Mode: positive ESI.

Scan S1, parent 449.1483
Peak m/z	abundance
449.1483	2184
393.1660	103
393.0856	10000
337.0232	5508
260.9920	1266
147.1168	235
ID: Best ion formula, uncertain: C19H31O8P2+. A better scan would help confirm this. tR 166 s.
Annotated peaks: 260.9920 = C5H11O8P2+; 337.0232 = C11H15O8P2+; 393.0856 = C15H23O8P2+ (loss of C4H8); 449.1483 = precursor
Structure candidates for C19H30O8P2 [M+H]+, most likely first: CC(C)(C)c1ccc(OP2(=O)OCC3(COP(=O)(O)OC3)CO2)c(C(C)(C)C)c1: 32%; something else: 68%

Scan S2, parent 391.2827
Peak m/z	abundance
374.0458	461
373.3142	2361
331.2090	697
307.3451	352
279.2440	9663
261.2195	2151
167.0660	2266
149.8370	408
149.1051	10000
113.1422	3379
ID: Best ion formula, uncertain: C24H39O4+. A better scan would help confirm this. Much of the strong signal is not assigned to this ion. tR 133 s.

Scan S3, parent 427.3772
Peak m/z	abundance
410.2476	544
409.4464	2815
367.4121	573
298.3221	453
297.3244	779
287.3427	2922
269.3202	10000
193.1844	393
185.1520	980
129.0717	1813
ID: Best ion formula, uncertain: C26H51O4+. tR 116 s.
Annotated peaks: 269.3202 = C19H41+
Structure candidates for C26H50O4 [M+H]+, most likely first: Dioctyl sebacate, CCCCCCCCOC(=O)CCCCCCCCC(=O)OCCCCCCCC: 10%; something else: 90%

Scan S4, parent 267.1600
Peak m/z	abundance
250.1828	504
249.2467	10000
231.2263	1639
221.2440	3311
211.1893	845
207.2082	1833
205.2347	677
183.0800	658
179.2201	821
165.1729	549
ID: Best ion formula, uncertain: C15H23O4+. A better scan would help confirm this. Much of the strong signal is not assigned to this ion. tR 170 s.

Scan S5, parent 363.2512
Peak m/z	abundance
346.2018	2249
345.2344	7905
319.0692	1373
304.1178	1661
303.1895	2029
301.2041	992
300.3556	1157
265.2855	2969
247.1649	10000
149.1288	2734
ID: Best ion formula, uncertain: C22H35O4+. A better scan would help confirm this. Much of the strong signal is not assigned to this ion. tR 122 s.

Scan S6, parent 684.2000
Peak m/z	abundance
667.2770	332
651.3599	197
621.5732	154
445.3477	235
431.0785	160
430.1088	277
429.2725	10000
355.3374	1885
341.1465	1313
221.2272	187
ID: Likely siloxane background ion. A better scan would help confirm this. tR 139 s.

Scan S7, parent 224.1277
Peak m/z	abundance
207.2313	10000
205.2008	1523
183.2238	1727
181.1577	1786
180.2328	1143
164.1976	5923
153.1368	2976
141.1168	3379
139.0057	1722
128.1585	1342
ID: Ion formula C12H18NO3+; adduct and structure open. A better scan would help confirm this. Much of the strong signal is not assigned to this ion. tR 89 s.

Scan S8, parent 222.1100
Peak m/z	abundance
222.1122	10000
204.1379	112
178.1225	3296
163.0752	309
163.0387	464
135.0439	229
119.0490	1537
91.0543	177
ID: C12H16NO3+; most likely C12H15NO3 as [M+H]+. No structure assigned. tR 152 s.
Annotated peaks: 91.0543 = C7H7+; 119.0490 = C8H7O+; 135.0439 = C8H7O2+ (loss of C4H9NO); 163.0387 = C9H7O3+ (loss of C3H9N); 163.0752 = C10H11O2+ (loss of C2H5NO); 178.1225 = C11H16NO+ (loss of CO2); 222.1122 = precursor

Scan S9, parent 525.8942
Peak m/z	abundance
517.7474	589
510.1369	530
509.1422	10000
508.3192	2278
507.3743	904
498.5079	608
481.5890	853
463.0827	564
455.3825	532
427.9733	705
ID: Likely inorganic or metal-containing ion. A better scan would help confirm this. tR 106 s.

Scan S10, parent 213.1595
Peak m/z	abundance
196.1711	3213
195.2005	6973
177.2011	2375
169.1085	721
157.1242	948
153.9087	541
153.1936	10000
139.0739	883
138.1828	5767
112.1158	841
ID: Ion formula C11H21N2O2+; adduct and structure open. A better scan would help confirm this. Much of the strong signal is not assigned to this ion. tR 98 s.

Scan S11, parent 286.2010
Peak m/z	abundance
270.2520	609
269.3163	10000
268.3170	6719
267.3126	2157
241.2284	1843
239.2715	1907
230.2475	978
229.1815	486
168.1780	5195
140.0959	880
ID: Best ion formula, uncertain: C15H28NO4+. This ion alone may not settle the call. Much of the strong signal is not assigned to this ion. tR 166 s.

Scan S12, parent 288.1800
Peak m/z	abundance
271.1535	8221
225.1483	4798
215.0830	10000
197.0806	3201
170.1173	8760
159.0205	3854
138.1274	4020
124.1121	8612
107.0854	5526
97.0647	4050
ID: Ion formula C14H26NO5+; adduct and structure open. tR 173 s.
Annotated peaks: 97.0647 = C6H9O+; 107.0854 = C8H11+; 124.1121 = C8H14N+; 138.1274 = C9H16N+; 170.1173 = C9H16NO2+; 225.1483 = C13H21O3+ (loss of CH5NO2); 271.1535 = C14H23O5+ (loss of NH3)

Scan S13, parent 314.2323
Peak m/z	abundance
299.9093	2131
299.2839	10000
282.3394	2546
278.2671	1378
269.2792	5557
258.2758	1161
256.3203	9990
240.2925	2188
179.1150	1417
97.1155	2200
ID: Best ion formula, uncertain: C17H32NO4+. A better scan would help confirm this. Much of the strong signal is not assigned to this ion. tR 166 s.

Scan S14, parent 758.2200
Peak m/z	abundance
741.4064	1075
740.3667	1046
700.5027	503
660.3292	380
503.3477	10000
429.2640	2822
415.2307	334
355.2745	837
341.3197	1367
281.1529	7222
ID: Likely siloxane background ion. A better scan would help confirm this. tR 105 s.

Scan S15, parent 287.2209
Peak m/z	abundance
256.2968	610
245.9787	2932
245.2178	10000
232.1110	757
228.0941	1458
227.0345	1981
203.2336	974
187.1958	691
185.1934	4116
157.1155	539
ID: Best ion formula, uncertain: C16H31O4+. Much of the strong signal is not assigned to this ion. tR 108 s.

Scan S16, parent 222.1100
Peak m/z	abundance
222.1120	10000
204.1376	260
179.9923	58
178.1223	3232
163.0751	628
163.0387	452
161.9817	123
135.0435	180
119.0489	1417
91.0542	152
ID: C12H16NO3+; most likely C12H15NO3 as [M+H]+. No structure assigned. tR 89 s.
Annotated peaks: 91.0542 = C7H7+; 119.0489 = C8H7O+; 135.0435 = C8H7O2+ (loss of C4H9NO); 163.0387 = C9H7O3+ (loss of C3H9N); 163.0751 = C10H11O2+ (loss of C2H5NO); 178.1223 = C11H16NO+ (loss of CO2); 222.1120 = precursor

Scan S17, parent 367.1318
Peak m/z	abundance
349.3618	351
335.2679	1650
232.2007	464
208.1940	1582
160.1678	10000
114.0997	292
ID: Ion formula C17H23N2O5S+; adduct and structure open. A better scan would help confirm this. Much of the strong signal is not assigned to this ion. tR 169 s.

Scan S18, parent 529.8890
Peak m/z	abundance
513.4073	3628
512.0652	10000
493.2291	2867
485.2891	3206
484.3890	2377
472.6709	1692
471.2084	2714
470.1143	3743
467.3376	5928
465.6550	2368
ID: Likely inorganic or metal-containing ion. A better scan would help confirm this. tR 112 s.

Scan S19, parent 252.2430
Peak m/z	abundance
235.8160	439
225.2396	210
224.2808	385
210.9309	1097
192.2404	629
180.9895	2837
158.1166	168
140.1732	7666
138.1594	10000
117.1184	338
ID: Ion formula C15H30N3+; adduct and structure open. A better scan would help confirm this. Much of the strong signal is not assigned to this ion. tR 94 s.

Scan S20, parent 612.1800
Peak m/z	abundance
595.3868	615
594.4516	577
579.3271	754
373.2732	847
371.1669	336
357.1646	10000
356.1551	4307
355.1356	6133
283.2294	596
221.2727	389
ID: Likely siloxane background ion. A better scan would help confirm this. tR 85 s.

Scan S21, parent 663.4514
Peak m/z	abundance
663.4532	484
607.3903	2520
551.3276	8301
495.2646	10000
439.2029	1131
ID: Likely Tris(2,4-di-tert-butylphenyl)phosphate, CC(C)(C)c1ccc(OP(=O)(Oc2ccc(C(C)(C)C)cc2C(C)(C)C)Oc2ccc(C(C)(C)C)cc2C(C)(C)C)c(C(C)(C)C)c1 (C42H63O4P, [M+H]+). Likely class: Organic phosphoric acids and derivatives. tR 133 s.
Annotated peaks: 439.2029 = C26H32O4P+; 495.2646 = C30H40O4P+; 551.3276 = C34H48O4P+; 607.3903 = C38H56O4P+ (loss of C4H8); 663.4532 = precursor
Structure candidates for C42H63O4P [M+H]+, most likely first: Tris(2,4-di-tert-butylphenyl)phosphate, CC(C)(C)c1ccc(OP(=O)(Oc2ccc(C(C)(C)C)cc2C(C)(C)C)Oc2ccc(C(C)(C)C)cc2C(C)(C)C)c(C(C)(C)C)c1: 80%; tris(3,5-ditert-butylphenyl) phosphate, CC(C)(C)c1cc(OP(=O)(Oc2cc(C(C)(C)C)cc(C(C)(C)C)c2)Oc2cc(C(C)(C)C)cc(C(C)(C)C)c2)cc(C(C)(C)C)c1: 4%; something else: 16%

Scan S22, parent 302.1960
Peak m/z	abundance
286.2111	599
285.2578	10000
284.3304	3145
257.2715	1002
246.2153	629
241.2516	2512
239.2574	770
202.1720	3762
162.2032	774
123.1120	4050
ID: Ion formula C15H28NO5+; adduct and structure open. A better scan would help confirm this. Much of the strong signal is not assigned to this ion. tR 169 s.

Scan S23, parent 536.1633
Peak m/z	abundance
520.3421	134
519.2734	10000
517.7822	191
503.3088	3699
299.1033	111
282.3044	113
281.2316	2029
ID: Likely siloxane background ion. A better scan would help confirm this. tR 131 s.

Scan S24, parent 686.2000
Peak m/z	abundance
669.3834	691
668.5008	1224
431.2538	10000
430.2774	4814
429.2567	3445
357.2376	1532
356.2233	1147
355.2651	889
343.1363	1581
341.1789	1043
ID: Likely siloxane background ion. A better scan would help confirm this. tR 97 s.

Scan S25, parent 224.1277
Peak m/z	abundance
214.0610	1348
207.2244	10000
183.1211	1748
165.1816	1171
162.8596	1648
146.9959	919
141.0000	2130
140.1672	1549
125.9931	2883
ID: Best ion formula, uncertain: C12H18NO3+. Much of the strong signal is not assigned to this ion. tR 150 s.

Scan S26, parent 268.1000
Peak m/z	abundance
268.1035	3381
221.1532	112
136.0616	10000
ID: Best ion formula, uncertain: C13H18NO3S+. A better scan would help confirm this. Much of the strong signal is not assigned to this ion. tR 168 s.

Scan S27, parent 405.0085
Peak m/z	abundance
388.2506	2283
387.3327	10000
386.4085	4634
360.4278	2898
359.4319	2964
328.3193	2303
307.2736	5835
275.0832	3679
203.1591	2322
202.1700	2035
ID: Ion formula C9H15N2O12P2+; adduct and structure open. A better scan would help confirm this. Much of the strong signal is not assigned to this ion. tR 162 s.

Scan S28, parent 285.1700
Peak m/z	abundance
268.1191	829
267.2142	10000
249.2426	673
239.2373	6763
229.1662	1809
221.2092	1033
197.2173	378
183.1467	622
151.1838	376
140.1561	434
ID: Ion formula C15H25O5+; adduct and structure open. A better scan would help confirm this. Much of the strong signal is not assigned to this ion. tR 172 s.

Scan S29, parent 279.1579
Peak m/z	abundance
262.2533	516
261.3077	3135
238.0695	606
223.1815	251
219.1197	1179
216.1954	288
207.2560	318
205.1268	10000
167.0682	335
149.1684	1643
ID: Best ion formula, uncertain: C16H23O4+. Much of the strong signal is not assigned to this ion. tR 140 s.

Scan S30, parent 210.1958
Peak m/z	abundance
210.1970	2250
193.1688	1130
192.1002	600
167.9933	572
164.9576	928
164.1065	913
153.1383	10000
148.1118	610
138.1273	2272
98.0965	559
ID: Best ion formula, uncertain: C12H24N3+. This spectrum alone may not be enough to confirm it. tR 120 s.
Annotated peaks: 98.0965 = C6H12N+; 138.1273 = C9H16N+ (loss of C3H8N2); 153.1383 = C9H17N2+ (loss of C3H7N); 193.1688 = C12H21N2+ (loss of NH3); 210.1970 = precursor

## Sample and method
Organism: Homo sapiens
Instrument: LTQ Orbitrap Velos
Preparation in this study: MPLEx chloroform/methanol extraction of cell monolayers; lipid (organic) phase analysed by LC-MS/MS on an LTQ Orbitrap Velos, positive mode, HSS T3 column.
Run details: material: primary human airway epithelial cells; method: lipidomics LC-MS/MS positive mode, HSS T3 column, LTQ Orbitrap Velos; treatment: icMERS-CoV infection; time: 48 h
Data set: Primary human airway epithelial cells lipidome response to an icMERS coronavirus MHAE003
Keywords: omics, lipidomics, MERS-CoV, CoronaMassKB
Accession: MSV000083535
